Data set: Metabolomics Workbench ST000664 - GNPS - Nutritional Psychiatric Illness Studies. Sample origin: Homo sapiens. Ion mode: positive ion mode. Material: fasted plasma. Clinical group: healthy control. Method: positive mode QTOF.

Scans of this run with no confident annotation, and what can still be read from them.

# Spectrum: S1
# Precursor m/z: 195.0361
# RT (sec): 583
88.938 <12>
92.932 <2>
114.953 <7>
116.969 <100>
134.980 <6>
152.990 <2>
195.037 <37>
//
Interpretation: Likely inorganic or metal-containing ion.

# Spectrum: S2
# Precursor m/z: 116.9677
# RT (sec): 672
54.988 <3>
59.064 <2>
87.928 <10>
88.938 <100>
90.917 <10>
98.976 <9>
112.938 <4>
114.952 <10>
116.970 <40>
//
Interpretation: Likely inorganic or metal-containing ion.

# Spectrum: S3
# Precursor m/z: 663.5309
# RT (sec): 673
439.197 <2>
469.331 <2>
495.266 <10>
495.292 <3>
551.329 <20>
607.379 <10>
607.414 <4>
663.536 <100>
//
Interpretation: Best ion formula, uncertain: C39H76KO5+. This ion alone may not settle the call.

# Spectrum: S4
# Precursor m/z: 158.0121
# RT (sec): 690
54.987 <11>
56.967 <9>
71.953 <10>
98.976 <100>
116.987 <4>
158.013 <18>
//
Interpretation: Likely inorganic or metal-containing ion.

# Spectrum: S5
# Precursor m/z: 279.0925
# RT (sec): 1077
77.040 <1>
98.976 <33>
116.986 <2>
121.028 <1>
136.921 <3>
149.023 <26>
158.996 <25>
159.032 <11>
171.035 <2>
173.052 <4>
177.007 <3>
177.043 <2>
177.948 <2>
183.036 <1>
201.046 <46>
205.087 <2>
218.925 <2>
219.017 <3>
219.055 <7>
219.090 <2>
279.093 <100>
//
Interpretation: Triphenylphosphine oxide, O=P(c1ccccc1)(c1ccccc1)c1ccccc1 or a close isomer (C18H15OP, [M+H]+).

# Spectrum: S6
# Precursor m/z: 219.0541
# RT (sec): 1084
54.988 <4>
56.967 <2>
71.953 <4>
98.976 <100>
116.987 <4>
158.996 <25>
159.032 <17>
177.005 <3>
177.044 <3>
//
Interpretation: Likely metal adduct ion.

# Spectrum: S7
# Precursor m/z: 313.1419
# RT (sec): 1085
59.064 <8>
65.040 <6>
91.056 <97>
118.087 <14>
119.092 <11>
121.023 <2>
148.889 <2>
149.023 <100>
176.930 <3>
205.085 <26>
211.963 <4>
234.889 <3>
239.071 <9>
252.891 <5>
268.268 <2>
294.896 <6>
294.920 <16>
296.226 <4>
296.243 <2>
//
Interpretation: Small ions: 118.087 C5H12NO2+, 91.056 C7H7+, 65.040 C5H5+. Commonly read as 91.056 (benzyl or tropylium), though other structures fit. Ranked ion formulas (unconfirmed): C14H22ClN4O2+, score 0.09.

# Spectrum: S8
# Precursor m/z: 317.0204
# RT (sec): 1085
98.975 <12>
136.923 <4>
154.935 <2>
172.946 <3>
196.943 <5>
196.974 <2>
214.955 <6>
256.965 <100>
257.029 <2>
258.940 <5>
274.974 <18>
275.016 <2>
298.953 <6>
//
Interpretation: Likely inorganic or metal-containing ion.
